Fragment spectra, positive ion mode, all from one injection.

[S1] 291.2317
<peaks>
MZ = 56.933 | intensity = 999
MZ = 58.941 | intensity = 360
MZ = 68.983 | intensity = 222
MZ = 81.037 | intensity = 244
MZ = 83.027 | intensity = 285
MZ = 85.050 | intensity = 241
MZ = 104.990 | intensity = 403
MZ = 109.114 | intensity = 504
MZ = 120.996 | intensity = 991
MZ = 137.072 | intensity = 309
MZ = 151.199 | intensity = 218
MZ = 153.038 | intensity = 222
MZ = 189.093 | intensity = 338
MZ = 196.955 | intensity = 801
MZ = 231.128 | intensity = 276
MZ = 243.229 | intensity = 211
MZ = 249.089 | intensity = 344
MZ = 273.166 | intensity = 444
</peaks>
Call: Unassigned. tR 56.4 min.

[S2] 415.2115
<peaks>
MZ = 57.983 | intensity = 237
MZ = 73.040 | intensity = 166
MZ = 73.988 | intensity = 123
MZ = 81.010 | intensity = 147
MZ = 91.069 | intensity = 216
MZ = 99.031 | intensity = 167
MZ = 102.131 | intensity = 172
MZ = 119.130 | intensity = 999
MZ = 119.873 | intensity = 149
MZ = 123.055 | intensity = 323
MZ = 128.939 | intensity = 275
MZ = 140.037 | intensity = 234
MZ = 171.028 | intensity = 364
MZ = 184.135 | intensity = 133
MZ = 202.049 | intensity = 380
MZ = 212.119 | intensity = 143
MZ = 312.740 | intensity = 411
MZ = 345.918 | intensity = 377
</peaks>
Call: Ion formula probably C24H31O6+. A better scan would help confirm this. Some main peaks are unassigned, so the spectrum may be mixed. tR 56.4 min.

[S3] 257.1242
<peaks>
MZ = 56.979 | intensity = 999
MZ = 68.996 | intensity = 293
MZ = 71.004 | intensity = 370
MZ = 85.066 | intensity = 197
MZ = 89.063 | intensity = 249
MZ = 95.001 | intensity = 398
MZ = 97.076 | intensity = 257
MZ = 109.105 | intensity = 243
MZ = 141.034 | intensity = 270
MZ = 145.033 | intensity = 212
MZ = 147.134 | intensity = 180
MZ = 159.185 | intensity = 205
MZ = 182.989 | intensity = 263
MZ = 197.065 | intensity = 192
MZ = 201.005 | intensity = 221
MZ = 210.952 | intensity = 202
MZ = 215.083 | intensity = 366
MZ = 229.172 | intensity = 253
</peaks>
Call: No annotation. tR 56.4 min.

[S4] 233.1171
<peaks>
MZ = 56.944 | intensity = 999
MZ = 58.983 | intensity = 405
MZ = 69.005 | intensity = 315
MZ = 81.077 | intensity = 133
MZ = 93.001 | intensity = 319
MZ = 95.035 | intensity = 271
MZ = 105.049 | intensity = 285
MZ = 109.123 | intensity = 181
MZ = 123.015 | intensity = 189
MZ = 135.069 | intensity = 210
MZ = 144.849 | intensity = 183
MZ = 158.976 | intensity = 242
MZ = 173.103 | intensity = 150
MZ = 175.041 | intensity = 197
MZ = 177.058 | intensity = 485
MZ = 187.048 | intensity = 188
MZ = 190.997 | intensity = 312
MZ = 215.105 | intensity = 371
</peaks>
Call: Losses from the precursor: H2O to 215.105. tR 56.4 min.

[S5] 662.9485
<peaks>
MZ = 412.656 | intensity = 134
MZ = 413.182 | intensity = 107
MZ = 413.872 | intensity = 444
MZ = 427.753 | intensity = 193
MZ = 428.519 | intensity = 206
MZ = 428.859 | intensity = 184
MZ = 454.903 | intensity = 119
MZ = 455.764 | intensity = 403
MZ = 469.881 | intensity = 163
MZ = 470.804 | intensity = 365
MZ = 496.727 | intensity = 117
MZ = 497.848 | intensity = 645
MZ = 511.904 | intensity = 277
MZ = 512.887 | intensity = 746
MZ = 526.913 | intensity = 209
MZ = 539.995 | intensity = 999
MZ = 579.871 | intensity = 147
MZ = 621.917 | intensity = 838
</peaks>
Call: Likely inorganic or metal-containing ion. Confidence 0.65. tR 56.5 min.

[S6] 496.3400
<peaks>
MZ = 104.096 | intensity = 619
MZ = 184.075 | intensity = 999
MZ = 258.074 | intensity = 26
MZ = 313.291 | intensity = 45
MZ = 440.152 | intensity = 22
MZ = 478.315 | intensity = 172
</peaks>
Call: Ion formula probably C24H51NO7P+. Confidence 0.82. tR 56.5 min.
Fragment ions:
184.075 C12H10NO+

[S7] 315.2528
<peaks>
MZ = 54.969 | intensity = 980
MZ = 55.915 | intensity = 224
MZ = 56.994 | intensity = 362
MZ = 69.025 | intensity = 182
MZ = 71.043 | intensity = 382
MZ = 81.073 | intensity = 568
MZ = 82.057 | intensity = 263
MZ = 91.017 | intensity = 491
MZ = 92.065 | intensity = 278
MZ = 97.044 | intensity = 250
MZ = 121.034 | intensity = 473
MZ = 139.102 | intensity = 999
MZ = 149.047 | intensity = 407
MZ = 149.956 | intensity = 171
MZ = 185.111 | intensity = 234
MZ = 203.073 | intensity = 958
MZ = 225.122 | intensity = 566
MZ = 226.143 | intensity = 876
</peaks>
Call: Ion formula probably C18H35O4+. Some main peaks are unassigned, so the spectrum may be mixed. tR 56.5 min.

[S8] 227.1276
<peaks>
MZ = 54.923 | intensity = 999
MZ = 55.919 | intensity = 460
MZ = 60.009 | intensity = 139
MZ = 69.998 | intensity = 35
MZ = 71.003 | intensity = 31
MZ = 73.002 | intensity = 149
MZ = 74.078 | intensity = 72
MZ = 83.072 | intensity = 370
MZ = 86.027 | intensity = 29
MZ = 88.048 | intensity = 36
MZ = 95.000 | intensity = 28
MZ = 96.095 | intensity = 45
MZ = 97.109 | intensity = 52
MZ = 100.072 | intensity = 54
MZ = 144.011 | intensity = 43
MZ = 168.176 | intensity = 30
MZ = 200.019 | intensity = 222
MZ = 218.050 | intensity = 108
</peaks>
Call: Composition C12H19O4+; not identified further. A better scan would help confirm this. Some main peaks are unassigned, so the spectrum may be mixed. tR 56.5 min.

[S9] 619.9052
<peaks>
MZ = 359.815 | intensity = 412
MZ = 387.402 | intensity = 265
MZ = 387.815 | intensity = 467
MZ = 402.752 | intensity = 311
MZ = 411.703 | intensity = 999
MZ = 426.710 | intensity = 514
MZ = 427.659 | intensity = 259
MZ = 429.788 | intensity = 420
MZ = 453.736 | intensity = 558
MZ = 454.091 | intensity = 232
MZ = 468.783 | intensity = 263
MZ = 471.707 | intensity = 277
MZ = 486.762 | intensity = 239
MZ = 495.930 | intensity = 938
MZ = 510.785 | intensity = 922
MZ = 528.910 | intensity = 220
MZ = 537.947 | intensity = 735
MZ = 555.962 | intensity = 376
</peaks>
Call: Likely inorganic or metal-containing ion. Confidence 0.65. tR 56.5 min.

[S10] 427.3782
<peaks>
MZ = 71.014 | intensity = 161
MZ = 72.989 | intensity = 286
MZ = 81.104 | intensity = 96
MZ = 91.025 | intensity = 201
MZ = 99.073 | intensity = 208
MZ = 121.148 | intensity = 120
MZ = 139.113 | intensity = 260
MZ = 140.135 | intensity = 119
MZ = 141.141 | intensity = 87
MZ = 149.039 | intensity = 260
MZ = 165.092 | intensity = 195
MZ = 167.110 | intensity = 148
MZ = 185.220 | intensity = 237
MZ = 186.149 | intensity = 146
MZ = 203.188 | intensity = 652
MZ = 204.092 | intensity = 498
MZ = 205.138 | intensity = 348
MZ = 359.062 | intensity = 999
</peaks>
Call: Composition C26H51O4+; not identified further. A better scan would help confirm this. Some main peaks are unassigned, so the spectrum may be mixed. tR 56.5 min.

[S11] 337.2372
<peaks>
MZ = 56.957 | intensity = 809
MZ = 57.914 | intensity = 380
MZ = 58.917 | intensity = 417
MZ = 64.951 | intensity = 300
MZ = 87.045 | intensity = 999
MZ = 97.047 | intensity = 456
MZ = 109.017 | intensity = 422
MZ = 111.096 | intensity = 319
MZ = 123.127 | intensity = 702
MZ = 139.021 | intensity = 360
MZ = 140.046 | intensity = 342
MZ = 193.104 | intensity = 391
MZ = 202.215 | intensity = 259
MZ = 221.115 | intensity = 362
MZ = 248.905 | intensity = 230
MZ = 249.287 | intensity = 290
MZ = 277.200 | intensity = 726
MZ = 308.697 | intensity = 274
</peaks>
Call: Ion formula probably C20H33O4+. Some main peaks are unassigned, so the spectrum may be mixed. tR 56.5 min.

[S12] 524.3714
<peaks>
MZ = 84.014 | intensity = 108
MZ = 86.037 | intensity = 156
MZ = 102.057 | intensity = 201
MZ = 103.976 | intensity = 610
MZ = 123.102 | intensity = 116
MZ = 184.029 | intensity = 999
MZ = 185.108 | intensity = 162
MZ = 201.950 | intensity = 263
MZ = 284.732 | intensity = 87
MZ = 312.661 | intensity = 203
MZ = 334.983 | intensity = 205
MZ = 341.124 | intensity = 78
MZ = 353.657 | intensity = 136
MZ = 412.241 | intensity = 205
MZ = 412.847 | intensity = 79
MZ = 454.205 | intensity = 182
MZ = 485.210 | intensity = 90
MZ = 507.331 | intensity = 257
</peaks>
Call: Ion formula probably C26H55NO7P+. Some main peaks are unassigned, so the spectrum may be mixed. tR 56.5 min.

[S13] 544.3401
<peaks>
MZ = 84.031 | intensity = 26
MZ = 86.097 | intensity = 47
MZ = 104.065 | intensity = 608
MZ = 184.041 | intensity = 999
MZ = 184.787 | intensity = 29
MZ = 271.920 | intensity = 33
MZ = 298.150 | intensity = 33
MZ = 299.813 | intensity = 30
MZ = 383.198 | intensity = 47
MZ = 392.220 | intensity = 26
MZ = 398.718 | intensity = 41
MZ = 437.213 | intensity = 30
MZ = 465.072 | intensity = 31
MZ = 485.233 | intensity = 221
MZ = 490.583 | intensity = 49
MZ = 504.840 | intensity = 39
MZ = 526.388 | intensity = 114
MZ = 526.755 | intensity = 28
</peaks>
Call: Ion formula probably C28H51NO7P+. A better scan would help confirm this. tR 56.5 min.

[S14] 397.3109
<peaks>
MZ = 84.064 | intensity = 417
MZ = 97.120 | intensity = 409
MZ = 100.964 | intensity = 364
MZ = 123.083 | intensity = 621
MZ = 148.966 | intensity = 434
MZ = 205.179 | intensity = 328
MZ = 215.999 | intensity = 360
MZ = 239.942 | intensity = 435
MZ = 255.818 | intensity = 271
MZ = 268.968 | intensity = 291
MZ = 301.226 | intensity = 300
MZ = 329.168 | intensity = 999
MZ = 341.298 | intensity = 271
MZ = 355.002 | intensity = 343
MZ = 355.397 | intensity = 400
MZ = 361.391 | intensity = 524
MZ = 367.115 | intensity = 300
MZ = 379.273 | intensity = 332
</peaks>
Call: Unknown. tR 56.5 min.

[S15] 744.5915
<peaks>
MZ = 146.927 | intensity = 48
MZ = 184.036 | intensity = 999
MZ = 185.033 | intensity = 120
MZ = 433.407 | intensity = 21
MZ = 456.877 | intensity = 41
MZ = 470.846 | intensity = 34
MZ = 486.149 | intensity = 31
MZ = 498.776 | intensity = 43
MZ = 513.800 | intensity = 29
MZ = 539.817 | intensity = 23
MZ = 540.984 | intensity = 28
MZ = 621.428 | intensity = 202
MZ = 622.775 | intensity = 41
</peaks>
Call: Ion formula probably C42H83NO7P+. Another ion of the same compound would help confirm this. Confidence 0.75. tR 56.5 min.
Fragment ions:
184.036 C4H11NO5P+

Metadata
Organism or sample type: Homo sapiens
Mass spectrometer: Orbitrap Eclipse
Run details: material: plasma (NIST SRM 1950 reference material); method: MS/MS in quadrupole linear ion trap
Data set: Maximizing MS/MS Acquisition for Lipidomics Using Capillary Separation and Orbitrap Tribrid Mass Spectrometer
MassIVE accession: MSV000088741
